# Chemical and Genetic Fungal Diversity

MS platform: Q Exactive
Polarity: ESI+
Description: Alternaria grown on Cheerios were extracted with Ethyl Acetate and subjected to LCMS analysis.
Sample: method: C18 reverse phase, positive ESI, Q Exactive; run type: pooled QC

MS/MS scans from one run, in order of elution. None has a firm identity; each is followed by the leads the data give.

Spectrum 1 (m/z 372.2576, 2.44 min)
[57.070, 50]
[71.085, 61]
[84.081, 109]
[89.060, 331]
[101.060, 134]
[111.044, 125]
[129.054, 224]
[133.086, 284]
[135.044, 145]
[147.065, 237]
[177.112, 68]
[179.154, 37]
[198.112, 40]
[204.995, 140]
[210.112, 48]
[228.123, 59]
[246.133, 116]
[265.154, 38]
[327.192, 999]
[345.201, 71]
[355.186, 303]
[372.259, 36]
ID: Ion C16H38NO8+, likely [M+NH4]+ of C16H34O8; structure open. This scan alone may not settle the call. Confidence 0.87.
Annotated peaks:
  57.070 = C4H9+
  71.085 = C5H11+
  89.060 = C4H9O2+
  101.060 = C5H9O2+
  111.044 = C6H7O2+
  129.054 = C6H9O3+
  133.086 = C6H13O3+
  135.044 = C8H7O2+
  147.065 = C6H11O4+
  177.112 = C8H17O4+
  372.259 = C16H38NO8+ precursor
Structure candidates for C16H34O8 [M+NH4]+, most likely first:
  CCOCCOCCOCCOCCOCCOCCOCCO (16%)
  not listed (84%)

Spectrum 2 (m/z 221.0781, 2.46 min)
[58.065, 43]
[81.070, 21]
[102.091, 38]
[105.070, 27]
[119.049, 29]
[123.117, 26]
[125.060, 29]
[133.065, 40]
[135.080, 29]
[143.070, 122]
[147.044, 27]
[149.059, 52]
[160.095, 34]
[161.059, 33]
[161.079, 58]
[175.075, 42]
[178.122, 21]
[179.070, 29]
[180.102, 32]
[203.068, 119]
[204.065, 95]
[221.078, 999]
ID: Ion C10H14NaO4+, likely [M+Na]+ of C10H14O4; structure open. Confidence 0.81.
Annotated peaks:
  81.070 = C6H9+
  105.070 = C8H9+
  119.049 = C8H7O+
  125.060 = C7H9O2+ (loss of C3H5NaO2)
  133.065 = C9H9O+ (loss of CH5NaO3)
  135.080 = C9H11O+ (loss of CH3NaO3)
  143.070 = C7H11O3+ (loss of C3H3NaO)
  147.044 = C9H7O2+ (loss of CH7NaO2)
  149.059 = C9H9O2+ (loss of CH5NaO2)
  161.059 = C10H9O2+ (loss of H5NaO2)
  179.070 = C10H11O3+ (loss of H3NaO)
  203.068 = C10H12NaO3+ (loss of H2O)
  221.078 = C10H14NaO4+ precursor

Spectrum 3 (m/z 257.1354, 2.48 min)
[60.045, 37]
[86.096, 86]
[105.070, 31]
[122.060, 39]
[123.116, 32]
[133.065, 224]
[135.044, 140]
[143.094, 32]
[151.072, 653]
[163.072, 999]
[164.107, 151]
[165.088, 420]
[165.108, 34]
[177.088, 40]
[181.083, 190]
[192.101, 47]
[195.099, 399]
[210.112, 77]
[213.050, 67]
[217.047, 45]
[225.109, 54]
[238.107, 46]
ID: Fragments with one fitting formula: 164.107 C10H14NO+, 86.096 C5H12N+. No confident formula. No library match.

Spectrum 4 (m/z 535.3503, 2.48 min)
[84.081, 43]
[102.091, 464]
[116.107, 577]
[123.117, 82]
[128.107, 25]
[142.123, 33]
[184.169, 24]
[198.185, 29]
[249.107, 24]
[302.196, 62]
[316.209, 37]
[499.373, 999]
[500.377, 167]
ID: Precursor loses HCl to 499.373. Fragments with one fitting formula: 123.117 C9H15+, 116.107 C6H14NO+, 102.091 C5H12NO+. No confident formula. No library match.

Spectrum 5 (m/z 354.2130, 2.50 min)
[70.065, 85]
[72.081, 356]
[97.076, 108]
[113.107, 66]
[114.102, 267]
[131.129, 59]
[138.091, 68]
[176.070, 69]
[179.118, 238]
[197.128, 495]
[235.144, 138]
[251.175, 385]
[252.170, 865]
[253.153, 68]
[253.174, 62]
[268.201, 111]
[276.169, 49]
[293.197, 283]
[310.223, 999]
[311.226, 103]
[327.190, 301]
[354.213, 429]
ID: Best ion formula, uncertain: C16H28N5O4+. Confidence 0.54.
Annotated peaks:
  70.065 = C4H8N+
  72.081 = C4H10N+
  97.076 = C5H9N2+
  113.107 = C6H13N2+
  114.102 = C5H12N3+
  131.129 = C5H15N4+
  138.091 = C8H12NO+
  176.070 = C10H10NO2+
  179.118 = C10H15N2O+
  197.128 = C10H17N2O2+
  235.144 = C13H19N2O2+
  251.175 = C14H23N2O2+
  252.170 = C13H22N3O2+
  268.201 = C14H26N3O2+ (loss of C2H2N2O2)
  293.197 = C15H25N4O2+ (loss of CH3NO2)
  310.223 = C15H28N5O2+ (loss of CO2)
  327.190 = C14H25N5O4+•
  354.213 = C16H28N5O4+ precursor

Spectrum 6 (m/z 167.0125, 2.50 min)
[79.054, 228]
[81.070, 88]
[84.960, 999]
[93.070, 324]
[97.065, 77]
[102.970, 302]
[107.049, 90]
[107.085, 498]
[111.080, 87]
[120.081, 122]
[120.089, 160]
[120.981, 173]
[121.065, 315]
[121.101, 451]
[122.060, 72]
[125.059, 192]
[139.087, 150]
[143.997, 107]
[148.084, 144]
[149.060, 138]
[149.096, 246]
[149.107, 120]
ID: Likely inorganic or metal-containing ion. This scan alone may not settle the call. Confidence 0.78.

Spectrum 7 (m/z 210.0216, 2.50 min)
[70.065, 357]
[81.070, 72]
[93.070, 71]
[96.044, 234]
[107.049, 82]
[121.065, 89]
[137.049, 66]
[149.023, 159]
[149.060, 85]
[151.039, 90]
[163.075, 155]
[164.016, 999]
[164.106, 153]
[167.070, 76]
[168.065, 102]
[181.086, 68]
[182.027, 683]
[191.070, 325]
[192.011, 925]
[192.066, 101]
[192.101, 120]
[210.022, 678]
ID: Ion C9H8NO3S+, likely [M+H]+ of C9H7NO3S; structure open. Confidence 0.77.
Annotated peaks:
  96.044 = C5H6NO+
  107.049 = C7H7O+
  149.023 = C8H5O3+ (loss of CH3NS)
  151.039 = C8H7O3+ (loss of CHNS)
  164.016 = C8H6NOS+ (loss of CH2O2)
  182.027 = C8H8NO2S+ (loss of CO)
  192.011 = C9H6NO2S+ (loss of H2O)
  210.022 = C9H8NO3S+ precursor

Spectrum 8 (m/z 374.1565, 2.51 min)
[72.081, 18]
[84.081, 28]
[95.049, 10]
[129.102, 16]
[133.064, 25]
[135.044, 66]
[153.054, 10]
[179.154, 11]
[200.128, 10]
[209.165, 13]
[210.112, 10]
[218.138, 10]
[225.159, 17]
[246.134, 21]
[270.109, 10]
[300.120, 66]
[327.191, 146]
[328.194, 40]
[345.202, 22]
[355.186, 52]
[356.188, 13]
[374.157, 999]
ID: Best ion formula, uncertain: C18H25NNaO6+. This scan alone may not settle the call.

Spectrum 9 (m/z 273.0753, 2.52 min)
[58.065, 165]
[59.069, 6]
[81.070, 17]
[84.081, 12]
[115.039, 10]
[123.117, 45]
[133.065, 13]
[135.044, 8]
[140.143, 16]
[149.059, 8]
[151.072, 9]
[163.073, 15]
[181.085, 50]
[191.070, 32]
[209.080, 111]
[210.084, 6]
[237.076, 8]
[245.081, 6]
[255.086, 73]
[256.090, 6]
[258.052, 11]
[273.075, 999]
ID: Ion C15H13O5+, likely [M+H]+ of C15H12O5; structure open.

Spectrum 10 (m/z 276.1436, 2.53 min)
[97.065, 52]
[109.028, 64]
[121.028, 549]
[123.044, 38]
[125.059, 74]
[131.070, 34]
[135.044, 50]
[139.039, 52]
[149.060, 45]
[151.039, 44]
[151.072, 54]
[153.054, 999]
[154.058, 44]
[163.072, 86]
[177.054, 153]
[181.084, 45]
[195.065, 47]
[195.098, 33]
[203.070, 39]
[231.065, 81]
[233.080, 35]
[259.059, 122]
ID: Reads as calcium adduct ion (CaC7H25N4O3Na+). Confidence 0.50.

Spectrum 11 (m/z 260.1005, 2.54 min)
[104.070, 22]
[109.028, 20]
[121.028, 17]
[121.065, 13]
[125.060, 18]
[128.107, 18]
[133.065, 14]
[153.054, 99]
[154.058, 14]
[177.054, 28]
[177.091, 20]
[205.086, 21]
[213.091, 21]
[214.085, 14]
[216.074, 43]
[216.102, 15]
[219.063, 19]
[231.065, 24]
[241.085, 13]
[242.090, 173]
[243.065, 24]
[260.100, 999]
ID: Precursor loses H2O to 242.090. Fragments with one fitting formula: 153.054 C8H9O3+, 128.107 C7H14NO+, 125.060 C7H9O2+, 121.065 C8H9O+, 109.028 C6H5O2+, 104.070 C4H10NO2+. No confident formula. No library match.

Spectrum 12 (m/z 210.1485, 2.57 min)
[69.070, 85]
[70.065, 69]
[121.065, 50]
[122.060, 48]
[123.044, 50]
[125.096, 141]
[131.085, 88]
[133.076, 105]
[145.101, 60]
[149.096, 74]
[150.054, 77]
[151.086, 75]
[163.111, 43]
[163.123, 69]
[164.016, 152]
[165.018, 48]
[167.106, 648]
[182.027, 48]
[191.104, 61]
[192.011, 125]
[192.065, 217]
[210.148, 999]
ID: Composition C12H20NO2+; not identified further. This scan alone may not settle the call. Confidence 0.97.
Annotated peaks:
  69.070 = C5H9+
  70.065 = C4H8N+
  121.065 = C8H9O+ (loss of C4H11NO)
  122.060 = C7H8NO+ (loss of C5H12O)
  123.044 = C7H7O2+ (loss of C5H13N)
  125.096 = C8H13O+ (loss of C4H7NO)
  131.085 = C10H11+ (loss of C2H9NO2)
  145.101 = C11H13+ (loss of CH7NO2)
  149.096 = C10H13O+ (loss of C2H7NO)
  163.111 = C11H15O+ (loss of CH5NO)
  167.106 = C10H15O2+ (loss of C2H5N)
  210.148 = C12H20NO2+ precursor

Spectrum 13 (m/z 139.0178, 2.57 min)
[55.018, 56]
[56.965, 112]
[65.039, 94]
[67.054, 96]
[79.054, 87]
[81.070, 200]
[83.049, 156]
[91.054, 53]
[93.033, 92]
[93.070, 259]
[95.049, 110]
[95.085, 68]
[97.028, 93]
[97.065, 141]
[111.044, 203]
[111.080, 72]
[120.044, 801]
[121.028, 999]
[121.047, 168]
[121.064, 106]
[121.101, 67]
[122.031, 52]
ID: Fragments with one fitting formula: 65.039 C5H5+. No confident formula. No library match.

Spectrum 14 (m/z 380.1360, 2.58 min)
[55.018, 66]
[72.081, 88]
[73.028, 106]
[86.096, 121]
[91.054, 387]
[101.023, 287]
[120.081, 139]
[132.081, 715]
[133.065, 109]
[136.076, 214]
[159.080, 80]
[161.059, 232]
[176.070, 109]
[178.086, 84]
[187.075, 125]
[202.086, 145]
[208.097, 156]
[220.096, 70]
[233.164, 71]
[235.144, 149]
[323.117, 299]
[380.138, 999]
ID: Fragments with one fitting formula: 136.076 C8H10NO+, 132.081 C9H10N+, 120.081 C8H10N+, 101.023 C4H5O3+, 91.054 C7H7+, 86.096 C5H12N+, 73.028 C3H5O2+, 72.081 C4H10N+, 55.018 C3H3O+. No confident formula. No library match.

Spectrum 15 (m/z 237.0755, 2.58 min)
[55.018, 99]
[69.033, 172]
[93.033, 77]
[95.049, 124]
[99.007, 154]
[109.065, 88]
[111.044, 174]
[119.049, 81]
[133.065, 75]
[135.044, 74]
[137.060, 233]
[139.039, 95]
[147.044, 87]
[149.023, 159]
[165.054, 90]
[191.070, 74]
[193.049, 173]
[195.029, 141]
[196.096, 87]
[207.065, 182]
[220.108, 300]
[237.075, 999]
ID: Ion C12H13O5+, likely [M+H]+ of C12H12O5; structure open. Confidence 0.75.
Annotated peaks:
  55.018 = C3H3O+
  69.033 = C4H5O+
  93.033 = C6H5O+
  95.049 = C6H7O+
  99.007 = C4H3O3+
  109.065 = C7H9O+
  111.044 = C6H7O2+
  119.049 = C8H7O+
  133.065 = C9H9O+
  135.044 = C8H7O2+
  137.060 = C8H9O2+
  139.039 = C7H7O3+ (loss of C5H6O2)
  147.044 = C9H7O2+ (loss of C3H6O3)
  149.023 = C8H5O3+ (loss of C4H8O2)
  165.054 = C9H9O3+ (loss of C3H4O2)
  191.070 = C11H11O3+ (loss of CH2O2)
  193.049 = C10H9O4+ (loss of C2H4O)
  195.029 = C9H7O5+ (loss of C3H6)
  207.065 = C11H11O4+ (loss of CH2O)
  237.075 = C12H13O5+ precursor
Structure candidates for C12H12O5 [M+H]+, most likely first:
  Radicinin, CC=Cc1cc2c(c(=O)o1)C(=O)C(O)C(C)O2 (22%)
  not listed (78%)

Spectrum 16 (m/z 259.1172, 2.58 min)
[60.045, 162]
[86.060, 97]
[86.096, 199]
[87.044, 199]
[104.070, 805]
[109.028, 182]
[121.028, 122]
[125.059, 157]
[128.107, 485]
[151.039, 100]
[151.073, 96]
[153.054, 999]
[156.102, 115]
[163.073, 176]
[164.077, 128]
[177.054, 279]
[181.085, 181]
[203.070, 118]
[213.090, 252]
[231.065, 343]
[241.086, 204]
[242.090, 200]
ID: Precursor loses NH3 to 242.090. Fragments with one fitting formula: 156.102 C8H14NO2+, 153.054 C8H9O3+, 128.107 C7H14NO+, 125.059 C7H9O2+, 109.028 C6H5O2+, 104.070 C4H10NO2+, 87.044 C4H7O2+, 86.096 C5H12N+, 86.060 C4H8NO+, 60.045 C2H6NO+. No confident formula. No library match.

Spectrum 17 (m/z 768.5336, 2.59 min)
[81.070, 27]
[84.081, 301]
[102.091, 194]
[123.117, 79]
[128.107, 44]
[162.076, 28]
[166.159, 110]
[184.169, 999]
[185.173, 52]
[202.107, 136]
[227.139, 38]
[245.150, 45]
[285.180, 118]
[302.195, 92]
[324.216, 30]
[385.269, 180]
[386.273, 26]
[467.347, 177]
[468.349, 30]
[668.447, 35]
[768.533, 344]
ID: Fragments with one fitting formula: 166.159 C11H20N+, 123.117 C9H15+, 102.091 C5H12NO+, 84.081 C5H10N+. No confident formula. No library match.

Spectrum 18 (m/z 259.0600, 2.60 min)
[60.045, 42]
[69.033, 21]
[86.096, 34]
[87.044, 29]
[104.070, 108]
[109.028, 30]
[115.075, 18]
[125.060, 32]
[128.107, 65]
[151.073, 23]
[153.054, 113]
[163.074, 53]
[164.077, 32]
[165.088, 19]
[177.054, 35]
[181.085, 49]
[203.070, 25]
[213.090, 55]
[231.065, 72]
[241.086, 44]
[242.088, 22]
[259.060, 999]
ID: Precursor loses CO to 231.065. Fragments with one fitting formula: 153.054 C8H9O3+, 109.028 C6H5O2+, 104.070 C4H10NO2+, 87.044 C4H7O2+, 69.033 C4H5O+, 60.045 C2H6NO+. No confident formula. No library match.

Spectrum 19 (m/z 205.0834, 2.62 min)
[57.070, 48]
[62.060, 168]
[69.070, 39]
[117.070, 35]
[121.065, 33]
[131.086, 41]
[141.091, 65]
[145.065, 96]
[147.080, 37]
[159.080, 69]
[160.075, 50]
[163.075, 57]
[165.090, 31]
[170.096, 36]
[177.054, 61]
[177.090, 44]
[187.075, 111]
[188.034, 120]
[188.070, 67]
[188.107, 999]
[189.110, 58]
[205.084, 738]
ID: Best ion formula, uncertain: C10H14NaO3+. This scan alone may not settle the call.

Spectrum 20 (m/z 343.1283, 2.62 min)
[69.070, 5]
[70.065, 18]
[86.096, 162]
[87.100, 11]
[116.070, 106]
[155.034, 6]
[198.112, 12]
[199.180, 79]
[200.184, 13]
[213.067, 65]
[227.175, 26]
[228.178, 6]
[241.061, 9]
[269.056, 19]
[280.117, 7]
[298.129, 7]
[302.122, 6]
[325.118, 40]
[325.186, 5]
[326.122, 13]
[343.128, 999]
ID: Ion C18H19N2O5+, likely [M+H]+ of C18H18N2O5; structure open. This scan alone may not settle the call. Confidence 0.71.
Annotated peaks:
  70.065 = C4H8N+
  86.096 = C5H12N+
  116.070 = C5H10NO2+
  241.061 = C13H9N2O3+
  269.056 = C14H9N2O4+ (loss of C4H10O)
  325.118 = C18H17N2O4+ (loss of H2O)
  343.128 = C18H19N2O5+ precursor

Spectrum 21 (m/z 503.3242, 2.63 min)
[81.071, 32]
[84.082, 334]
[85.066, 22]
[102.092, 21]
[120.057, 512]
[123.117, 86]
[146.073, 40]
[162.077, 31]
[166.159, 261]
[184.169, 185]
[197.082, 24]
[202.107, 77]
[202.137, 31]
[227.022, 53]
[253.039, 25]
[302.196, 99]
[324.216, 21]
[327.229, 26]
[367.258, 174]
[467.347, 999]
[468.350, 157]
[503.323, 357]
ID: Precursor loses HCl to 467.347. Fragments with one fitting formula: 166.159 C11H20N+, 123.117 C9H15+. No confident formula. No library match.

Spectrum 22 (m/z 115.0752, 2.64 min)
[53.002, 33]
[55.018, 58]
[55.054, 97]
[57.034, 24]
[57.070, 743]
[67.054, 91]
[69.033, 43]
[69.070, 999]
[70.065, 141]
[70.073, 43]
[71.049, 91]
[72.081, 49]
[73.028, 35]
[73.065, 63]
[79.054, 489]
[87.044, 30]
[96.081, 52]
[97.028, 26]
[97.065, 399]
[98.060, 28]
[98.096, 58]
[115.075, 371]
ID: Precursor loses H2O to 97.065, 2 H2O to 79.054, CH2O2 to 69.070. Fragments with one fitting formula: 97.065 C6H9O+, 73.065 C4H9O+, 71.049 C4H7O+, 70.065 C4H8N+, 69.070 C5H9+, 67.054 C5H7+, 57.070 C4H9+, 55.054 C4H7+, 55.018 C3H3O+. No confident formula. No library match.
